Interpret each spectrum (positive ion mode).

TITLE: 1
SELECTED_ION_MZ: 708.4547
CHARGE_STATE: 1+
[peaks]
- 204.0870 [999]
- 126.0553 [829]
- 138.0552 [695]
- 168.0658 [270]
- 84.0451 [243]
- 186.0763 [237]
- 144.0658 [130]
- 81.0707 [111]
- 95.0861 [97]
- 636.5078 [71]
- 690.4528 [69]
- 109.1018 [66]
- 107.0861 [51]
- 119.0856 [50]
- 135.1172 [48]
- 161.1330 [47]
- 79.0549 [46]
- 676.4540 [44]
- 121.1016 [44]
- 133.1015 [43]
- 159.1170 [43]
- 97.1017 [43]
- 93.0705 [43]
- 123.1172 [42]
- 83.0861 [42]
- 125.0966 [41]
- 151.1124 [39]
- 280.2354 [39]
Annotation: Low-mass fragments fit 144.0658 C6H10NO3+, 138.0552 C7H8NO2+, 126.0553 C6H8NO2+, 109.1018 C8H13+, 107.0861 C8H11+, 95.0861 C7H11+, 84.0451 C4H6NO+, 81.0707 C6H9+. No formula scored well. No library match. Eluted at 591 s.

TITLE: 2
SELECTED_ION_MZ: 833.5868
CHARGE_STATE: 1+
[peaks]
- 399.2858 [999] "C21H39N2O5+"
- 312.2536 [933] "C18H34NO3+"
- 145.0610 [889] "C5H9N2O3+"
- 106.0504 [465] "C3H8NO3+"
- 237.2215 [273] "C16H29O+"
- 381.2755 [174] "C21H37N2O4+"
- 284.2586 [154] "C17H34NO2+"
- 266.2481 [140] "C17H32NO+"
- 163.0716 [112] "C5H11N2O4+"
- 116.0347 [108] "C4H6NO3+"
- 187.0715 [58] "C7H11N2O4+"
- 417.2956 [42] "C21H41N2O6+"
- 88.0399 [36]
- 97.1017 [36]
- 83.0861 [31]
- 219.2111 [28]
- 95.0860 [26]
- 81.0704 [26]
- 135.1173 [24]
- 439.2780 [23]
- 121.1014 [21]
Annotation: Best ion formula, uncertain: C42H81N4O12+. This ion alone may not settle the call. Eluted at 543 s.

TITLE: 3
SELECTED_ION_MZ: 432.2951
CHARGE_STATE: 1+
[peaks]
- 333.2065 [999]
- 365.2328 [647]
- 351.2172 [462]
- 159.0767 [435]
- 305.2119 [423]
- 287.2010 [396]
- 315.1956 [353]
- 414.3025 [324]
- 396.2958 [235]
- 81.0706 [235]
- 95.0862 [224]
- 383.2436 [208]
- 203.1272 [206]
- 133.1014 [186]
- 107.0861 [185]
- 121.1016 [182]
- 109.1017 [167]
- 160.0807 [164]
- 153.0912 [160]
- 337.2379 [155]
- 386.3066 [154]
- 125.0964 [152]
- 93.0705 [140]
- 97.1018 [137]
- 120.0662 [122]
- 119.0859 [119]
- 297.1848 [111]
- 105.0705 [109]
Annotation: Low-mass fragments fit 159.0767 C6H11N2O3+, 133.1014 C10H13+, 125.0964 C8H13O+, 121.1016 C9H13+, 120.0662 C4H10NO3+, 119.0859 C9H11+, 109.1017 C8H13+, 107.0861 C8H11+, 105.0705 C8H9+, 97.1018 C7H13+, 95.0862 C7H11+, 93.0705 C7H9+, 81.0706 C6H9+. Tentative formulas, best first: C22H42NO7+ (81% of fragment height). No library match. Eluted at 549 s.

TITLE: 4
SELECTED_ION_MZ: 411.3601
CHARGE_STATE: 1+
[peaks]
- 84.0815 [999] "C5H10N+"
- 411.3597 [692] "precursor"
- 129.1025 [645] "C6H13N2O+"
- 130.0865 [428] "C6H12NO2+"
- 147.1129 [248] "C6H15N2O2+"
- 149.0963 [81] "C10H13O+"
- 347.3423 [71] "C23H43N2+ loss of CH2O2 + H2O"
- 351.2505 [64]
- 189.1276 [59] "C13H17O+"
- 95.0861 [48] "C7H11+"
- 81.0705 [47] "C6H9+"
- 393.3511 [39]
- 109.1017 [32]
- 121.1015 [25]
- 159.1170 [22]
- 375.3380 [21]
- 175.1122 [21]
- 101.1079 [21]
- 83.0862 [20]
Annotation: Best ion formula, uncertain: C24H47N2O3+. A better scan would help confirm this. Eluted at 547 s.

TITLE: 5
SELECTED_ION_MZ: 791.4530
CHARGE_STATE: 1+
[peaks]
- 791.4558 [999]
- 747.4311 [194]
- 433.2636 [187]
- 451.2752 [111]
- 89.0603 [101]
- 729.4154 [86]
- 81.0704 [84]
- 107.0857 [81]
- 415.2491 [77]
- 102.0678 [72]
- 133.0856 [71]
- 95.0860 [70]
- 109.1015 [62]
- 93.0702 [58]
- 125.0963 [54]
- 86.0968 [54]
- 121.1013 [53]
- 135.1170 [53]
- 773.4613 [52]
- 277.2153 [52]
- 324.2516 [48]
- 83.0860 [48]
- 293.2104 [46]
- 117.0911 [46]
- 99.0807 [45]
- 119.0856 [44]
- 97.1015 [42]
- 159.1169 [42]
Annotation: Low-mass fragments fit 159.1169 C12H15+, 135.1170 C10H15+, 125.0963 C8H13O+, 121.1013 C9H13+, 119.0856 C9H11+, 109.1015 C8H13+, 107.0857 C8H11+, 99.0807 C6H11O+, 97.1015 C7H13+, 95.0860 C7H11+, 93.0702 C7H9+, 89.0603 C4H9O2+, 86.0968 C5H12N+, 83.0860 C6H11+, 81.0704 C6H9+. No formula scored well. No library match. Eluted at 577 s.

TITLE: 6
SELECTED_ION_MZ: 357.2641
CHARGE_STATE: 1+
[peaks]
- 293.2111 [999] "C18H29O3+ loss of C2H8O2"
- 275.2007 [873] "C18H27O2+ loss of C2H10O3"
- 121.1015 [378] "C9H13+"
- 81.0705 [363] "C6H9+"
- 95.0861 [361] "C7H11+"
- 109.1016 [316] "C8H13+"
- 135.1170 [293] "C10H15+"
- 133.1013 [280] "C10H13+"
- 147.1169 [260] "C11H15+"
- 107.0860 [258] "C8H11+"
- 93.0704 [211] "C7H9+"
- 161.1326 [209] "C12H17+ loss of C8H20O5"
- 167.1068 [175] "C10H15O2+ loss of C10H22O3"
- 149.1327 [171] "C11H17+"
- 119.0858 [170] "C9H11+"
- 215.1796 [168]
- 257.1901 [167] "C18H25O+ loss of C2H12O4"
- 153.0912 [160] "C9H13O2+"
- 229.1952 [155] "C17H25+ loss of C3H12O5"
- 325.2375 [137] "C19H33O4+ loss of CH4O"
- 131.0857 [132] "C10H11+"
- 247.2060 [131] "C17H27O+ loss of C3H10O4"
- 139.1118 [129] "C9H15O+"
- 145.1013 [125] "C11H13+"
- 159.1169 [124] "C12H15+ loss of C8H22O5"
- 175.1482 [124] "C13H19+ loss of C7H18O5"
- 247.1695 [122]
- 265.2168 [119] "C17H29O2+ loss of C3H8O3"
Annotation: Ion C20H37O5+, likely [M+H]+ of C20H36O5; structure open. Eluted at 587 s.

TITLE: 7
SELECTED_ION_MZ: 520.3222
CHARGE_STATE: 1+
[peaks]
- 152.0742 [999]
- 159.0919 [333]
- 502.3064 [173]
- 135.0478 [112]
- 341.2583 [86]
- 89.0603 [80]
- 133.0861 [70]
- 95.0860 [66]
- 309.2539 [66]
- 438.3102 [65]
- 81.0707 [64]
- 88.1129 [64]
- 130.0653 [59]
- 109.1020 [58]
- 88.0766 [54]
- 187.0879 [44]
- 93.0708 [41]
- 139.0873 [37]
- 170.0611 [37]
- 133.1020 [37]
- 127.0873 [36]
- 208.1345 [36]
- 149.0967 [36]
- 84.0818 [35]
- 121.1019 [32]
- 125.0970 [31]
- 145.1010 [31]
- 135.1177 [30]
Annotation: Low-mass fragments fit 159.0919 C10H11N2+, 133.0861 C6H13O3+, 130.0653 C9H8N+, 109.1020 C8H13+, 95.0860 C7H11+, 89.0603 C4H9O2+, 88.1129 C5H14N+, 88.0766 C4H10NO+, 81.0707 C6H9+. No formula scored well. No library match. Eluted at 528 s.

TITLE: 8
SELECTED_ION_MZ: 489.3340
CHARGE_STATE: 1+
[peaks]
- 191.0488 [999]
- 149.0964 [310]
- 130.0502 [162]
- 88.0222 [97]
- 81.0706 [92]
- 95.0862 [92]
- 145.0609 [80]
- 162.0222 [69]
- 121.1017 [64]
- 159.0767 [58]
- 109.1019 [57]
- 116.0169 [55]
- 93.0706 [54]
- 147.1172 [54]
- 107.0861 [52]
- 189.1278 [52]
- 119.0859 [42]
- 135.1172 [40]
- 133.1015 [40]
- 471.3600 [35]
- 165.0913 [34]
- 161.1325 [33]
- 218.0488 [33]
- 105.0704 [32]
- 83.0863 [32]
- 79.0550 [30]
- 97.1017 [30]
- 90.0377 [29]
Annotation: Low-mass fragments fit 159.0767 C6H11N2O3+, 149.0964 C10H13O+, 147.1172 C11H15+, 145.0609 C5H9N2O3+, 130.0502 C5H8NO3+, 121.1017 C9H13+, 109.1019 C8H13+, 107.0861 C8H11+, 95.0862 C7H11+, 93.0706 C7H9+, 81.0706 C6H9+. Tentative formulas, best first: C28H45N2O5+ (88% of fragment height). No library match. Eluted at 572 s.

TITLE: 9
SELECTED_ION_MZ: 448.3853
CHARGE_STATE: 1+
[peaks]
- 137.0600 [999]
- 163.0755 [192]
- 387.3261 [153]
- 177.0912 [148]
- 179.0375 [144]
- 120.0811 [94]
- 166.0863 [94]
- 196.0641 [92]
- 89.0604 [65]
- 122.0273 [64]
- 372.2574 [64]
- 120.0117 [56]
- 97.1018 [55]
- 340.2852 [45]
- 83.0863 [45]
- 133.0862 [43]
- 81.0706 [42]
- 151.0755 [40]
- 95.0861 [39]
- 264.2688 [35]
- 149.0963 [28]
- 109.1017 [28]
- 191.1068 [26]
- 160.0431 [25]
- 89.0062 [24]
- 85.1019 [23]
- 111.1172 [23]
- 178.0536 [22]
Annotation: Low-mass fragments fit 120.0811 C8H10N+, 97.1018 C7H13+, 89.0604 C4H9O2+. No formula scored well. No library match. Eluted at 590 s.

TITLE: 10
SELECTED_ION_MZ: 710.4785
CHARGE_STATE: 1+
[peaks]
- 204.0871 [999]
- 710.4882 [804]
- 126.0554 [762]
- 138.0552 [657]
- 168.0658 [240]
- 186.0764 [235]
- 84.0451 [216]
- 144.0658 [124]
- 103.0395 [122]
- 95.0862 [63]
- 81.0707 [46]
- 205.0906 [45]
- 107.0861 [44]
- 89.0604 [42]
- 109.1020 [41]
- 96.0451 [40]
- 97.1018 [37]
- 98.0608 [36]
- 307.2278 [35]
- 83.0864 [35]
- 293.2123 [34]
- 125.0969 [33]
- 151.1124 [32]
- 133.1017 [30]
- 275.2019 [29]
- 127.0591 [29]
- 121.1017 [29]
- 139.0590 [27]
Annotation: Tentative formulas, best first: C39H69NO8P+ (97% of fragment height); C46H64NO5+ (97% of fragment height). Top candidate: [M+H]+ of C39H68NO8P. Assuming C39H69NO8P+: peaks explained: 204.0871 C8H14NO5+, 186.0764 C8H12NO4+, 168.0658 C8H10NO3+, 144.0658 C6H10NO3+, 138.0552 C7H8NO2+, 126.0554 C6H8NO2+, 109.1020 C8H13+, 107.0861 C8H11+, 103.0395 C4H7O3+, 95.0862 C7H11+, 84.0451 C4H6NO+, 81.0707 C6H9+. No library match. Eluted at 590 s.

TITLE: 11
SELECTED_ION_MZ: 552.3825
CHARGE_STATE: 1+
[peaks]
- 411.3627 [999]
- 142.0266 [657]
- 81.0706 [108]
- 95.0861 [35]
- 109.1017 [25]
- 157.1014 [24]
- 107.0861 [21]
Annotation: Precursor loses C2H8NO4P to 411.3627. Low-mass fragments fit 81.0706 C6H9+. Tentative formulas, best first: C31H55NO5P+ (97% of fragment height). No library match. Eluted at 584 s.

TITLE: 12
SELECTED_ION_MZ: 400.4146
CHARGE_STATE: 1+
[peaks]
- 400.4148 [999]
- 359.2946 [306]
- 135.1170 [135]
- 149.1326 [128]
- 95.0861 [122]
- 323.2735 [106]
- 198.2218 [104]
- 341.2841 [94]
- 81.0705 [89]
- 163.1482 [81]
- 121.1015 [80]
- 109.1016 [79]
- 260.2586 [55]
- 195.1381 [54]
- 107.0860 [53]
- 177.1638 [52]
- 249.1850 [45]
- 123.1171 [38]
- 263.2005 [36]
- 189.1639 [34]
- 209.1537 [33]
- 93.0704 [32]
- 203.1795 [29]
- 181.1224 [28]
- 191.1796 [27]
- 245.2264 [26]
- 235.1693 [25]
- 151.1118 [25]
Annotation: Low-mass fragments fit 163.1482 C12H19+, 149.1326 C11H17+, 135.1170 C10H15+, 123.1171 C9H15+, 121.1015 C9H13+, 109.1016 C8H13+, 107.0860 C8H11+, 95.0861 C7H11+, 93.0704 C7H9+, 81.0705 C6H9+. No formula scored well. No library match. Eluted at 577 s.

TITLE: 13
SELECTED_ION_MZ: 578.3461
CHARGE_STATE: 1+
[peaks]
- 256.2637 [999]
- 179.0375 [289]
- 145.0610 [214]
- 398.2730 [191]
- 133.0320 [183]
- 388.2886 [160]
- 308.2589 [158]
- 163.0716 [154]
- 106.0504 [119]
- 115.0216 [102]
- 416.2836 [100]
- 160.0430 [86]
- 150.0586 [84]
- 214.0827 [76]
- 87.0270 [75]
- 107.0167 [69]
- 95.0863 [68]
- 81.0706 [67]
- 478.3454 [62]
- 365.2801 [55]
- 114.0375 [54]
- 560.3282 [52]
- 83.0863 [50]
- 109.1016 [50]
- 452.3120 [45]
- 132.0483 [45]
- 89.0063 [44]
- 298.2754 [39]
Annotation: Low-mass fragments fit 145.0610 C5H9N2O3+, 106.0504 C3H8NO3+, 95.0863 C7H11+, 81.0706 C6H9+. No formula scored well. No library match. Eluted at 552 s.

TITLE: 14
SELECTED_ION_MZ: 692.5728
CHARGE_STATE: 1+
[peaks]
- 279.2322 [999] "C18H31O2+"
- 297.2427 [441] "C18H33O3+"
- 95.0851 [292] "C7H11+"
- 261.2215 [288] "C18H29O+"
- 329.2691 [236] "C19H37O4+"
- 81.0696 [232] "C6H9+"
- 109.1017 [197] "C8H13+"
- 243.2113 [132] "C18H27+"
- 123.1172 [130] "C9H15+"
- 121.1016 [117] "C9H13+"
- 311.2588 [116] "C19H35O3+"
- 135.1171 [92] "C10H15+"
- 147.1171 [81] "C11H15+"
- 137.1327 [77] "C10H17+"
- 161.1326 [76] "C12H17+"
- 107.0861 [76] "C8H11+"
- 149.1329 [61] "C11H17+"
- 93.0704 [60] "C7H9+"
- 133.1015 [54] "C10H13+"
- 165.1276 [53] "C11H17O+"
- 119.0861 [52] "C9H11+"
- 293.2478 [48] "C19H33O2+"
- 173.1321 [47] "C13H17+"
- 97.1006 [46] "C7H13+"
- 347.2790 [46] "C19H39O5+"
- 83.0851 [44] "C6H11+"
- 187.1478 [43] "C14H19+"
- 159.1174 [42] "C12H15+"
Annotation: Best ion formula, uncertain: C38H78NO9+. Eluted at 589 s.

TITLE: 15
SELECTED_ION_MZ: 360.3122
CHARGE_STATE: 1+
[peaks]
- 118.0503 [999] "C4H8NO3+"
- 342.3015 [916] "C20H40NO3+ loss of H2O"
- 360.3133 [731] "precursor"
- 293.2114 [426]
- 312.2901 [417] "C19H38NO2+ loss of CH4O2"
- 95.0862 [366] "C7H11+"
- 81.0706 [273] "C6H9+"
- 76.0400 [266] "C2H6NO2+"
- 88.0400 [259] "C3H6NO2+"
- 275.2009 [242]
- 324.2903 [240] "C20H38NO2+ loss of 2 H2O"
- 109.1017 [239] "C8H13+"
- 296.2950 [220] "C19H38NO+ loss of CH2O2 + H2O"
- 325.2374 [212]
- 268.2999 [167] "C18H38N+ loss of C2H4O4"
- 83.0862 [153] "C6H11+"
- 97.1018 [129] "C7H13+"
- 266.2845 [118] "C18H36N+ loss of C2H6O4"
- 121.1016 [111] "C9H13+"
- 279.2318 [110] "C18H31O2+ loss of C2H11NO2"
- 301.2526 [99]
- 133.1016 [92] "C10H13+"
- 139.1120 [89] "C9H15O+"
- 298.2744 [85] "C18H36NO2+ loss of C2H6O2"
- 123.1172 [84] "C9H15+"
- 135.1172 [84] "C10H15+"
- 93.0705 [78] "C7H9+"
- 107.0860 [73] "C8H11+"
Annotation: Ion C20H42NO4+, likely [M+H]+ of C20H41NO4; structure open. Eluted at 547 s.

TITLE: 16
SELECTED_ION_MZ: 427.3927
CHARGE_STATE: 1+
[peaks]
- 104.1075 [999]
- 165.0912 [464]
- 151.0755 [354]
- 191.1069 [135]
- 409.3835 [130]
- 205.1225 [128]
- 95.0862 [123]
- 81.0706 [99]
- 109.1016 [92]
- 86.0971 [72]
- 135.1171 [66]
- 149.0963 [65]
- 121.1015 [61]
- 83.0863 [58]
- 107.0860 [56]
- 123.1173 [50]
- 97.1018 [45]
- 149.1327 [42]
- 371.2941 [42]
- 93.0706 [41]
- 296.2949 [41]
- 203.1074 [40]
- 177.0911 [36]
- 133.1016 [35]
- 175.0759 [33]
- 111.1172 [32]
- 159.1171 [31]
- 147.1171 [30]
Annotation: Precursor loses H2O to 409.3835. Low-mass fragments fit 149.0963 C10H13O+, 135.1171 C10H15+, 121.1015 C9H13+, 109.1016 C8H13+, 107.0860 C8H11+, 104.1075 C5H14NO+, 95.0862 C7H11+, 86.0971 C5H12N+, 83.0863 C6H11+, 81.0706 C6H9+. No formula scored well. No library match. Eluted at 613 s.

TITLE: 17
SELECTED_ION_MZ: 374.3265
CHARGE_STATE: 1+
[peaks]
- 356.2663 [999]
- 132.0659 [552] "C5H10NO3+"
- 356.3156 [551] "C21H42NO3+ loss of H2O"
- 374.3276 [533] "precursor"
- 326.3057 [374] "C20H40NO2+ loss of CH4O2"
- 90.0556 [369] "C3H8NO2+"
- 338.3050 [337] "C21H40NO2+ loss of 2 H2O"
- 338.2561 [311]
- 95.0862 [303] "C7H11+"
- 81.0706 [280] "C6H9+"
- 109.1015 [225] "C8H13+"
- 102.0557 [179] "C4H8NO2+"
- 107.0859 [150] "C8H11+"
- 320.2471 [128]
- 83.0862 [127] "C6H11+"
- 135.1169 [126] "C10H15+"
- 159.1170 [120] "C12H15+"
- 93.0705 [119] "C7H9+"
- 97.1018 [118] "C7H13+"
- 147.1169 [117] "C11H15+"
- 133.1015 [117] "C10H13+"
- 121.1017 [117] "C9H13+"
- 279.2318 [115] "C18H31O2+ loss of C3H13NO2"
- 296.2954 [105] "C19H38NO+ loss of C2H6O3"
- 119.0858 [105] "C9H11+"
- 310.2615 [101]
- 145.1012 [89] "C11H13+"
- 123.1174 [87] "C9H15+"
Annotation: Best ion formula, uncertain: C21H44NO4+. Eluted at 554 s.

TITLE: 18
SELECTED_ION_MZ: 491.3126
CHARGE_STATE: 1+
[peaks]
- 256.2638 [999] "C16H34NO+"
- 179.0375 [301] "C6H11O4S+"
- 133.0320 [223] "C5H9O2S+"
- 117.0551 [177] "C5H9O3+"
- 398.2728 [167] "C22H40NO3S+ loss of C2H7NO3"
- 95.0862 [165] "C7H11+"
- 165.0915 [151] "C10H13O2+"
- 473.4179 [136]
- 81.0706 [133] "C6H9+"
- 179.0706 [124] "C10H11O3+"
- 109.1016 [111] "C8H13+"
- 388.2895 [109] "C21H42NO3S+ loss of C3H5NO3"
- 115.0218 [96] "C5H7OS+"
- 121.1016 [94] "C9H13+"
- 150.0586 [94] "C5H12NO2S+"
- 107.0860 [94] "C8H11+"
- 177.0331 [92]
- 93.0705 [85] "C7H9+"
- 107.0167 [85] "C3H7O2S+"
- 160.0429 [84] "C6H10NO2S+"
- 149.0965 [83] "C10H13O+"
- 135.1172 [78] "C10H15+"
- 97.1019 [75] "C7H13+"
- 473.3246 [75]
- 114.0375 [72] "C5H8NS+"
- 133.1015 [72] "C10H13+"
- 83.0862 [67] "C6H11+"
- 132.0479 [64] "C5H10NOS+"
Annotation: Ion C24H47N2O6S+, likely [M+H]+ of C24H46N2O6S; structure open. Likely class: Carboxylic acids and derivatives. Eluted at 568 s.
Candidates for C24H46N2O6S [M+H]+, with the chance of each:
- CCCCCCCCCCCCCCCC(=O)NC(CSCC(O)CO)C(=O)NCC(=O)O (in silico), p=0.21
- other, p=0.79

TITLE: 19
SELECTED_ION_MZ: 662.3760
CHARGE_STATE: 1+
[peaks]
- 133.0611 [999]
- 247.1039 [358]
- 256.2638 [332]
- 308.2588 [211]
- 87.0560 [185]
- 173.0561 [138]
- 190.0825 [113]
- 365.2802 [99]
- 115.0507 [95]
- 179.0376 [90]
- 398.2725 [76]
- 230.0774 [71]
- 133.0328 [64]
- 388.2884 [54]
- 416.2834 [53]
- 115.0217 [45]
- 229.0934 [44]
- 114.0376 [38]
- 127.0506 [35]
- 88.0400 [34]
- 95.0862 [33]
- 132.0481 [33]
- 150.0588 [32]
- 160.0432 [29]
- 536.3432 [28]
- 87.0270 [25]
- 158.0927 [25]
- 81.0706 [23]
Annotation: Low-mass fragments fit 173.0561 C6H9N2O4+, 115.0507 C4H7N2O2+, 87.0560 C3H7N2O+. No formula scored well. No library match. Eluted at 538 s.

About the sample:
Source: Mus musculus
MS platform: Q Exactive
Study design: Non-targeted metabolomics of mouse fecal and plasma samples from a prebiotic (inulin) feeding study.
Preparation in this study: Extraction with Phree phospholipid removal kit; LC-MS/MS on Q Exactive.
Sample metadata: extract: Phree phospholipid removal kit; material: feces; treatment: inulin prebiotic
Title: Plasma and Fecal Samples
Tags: metabolomics, plasma
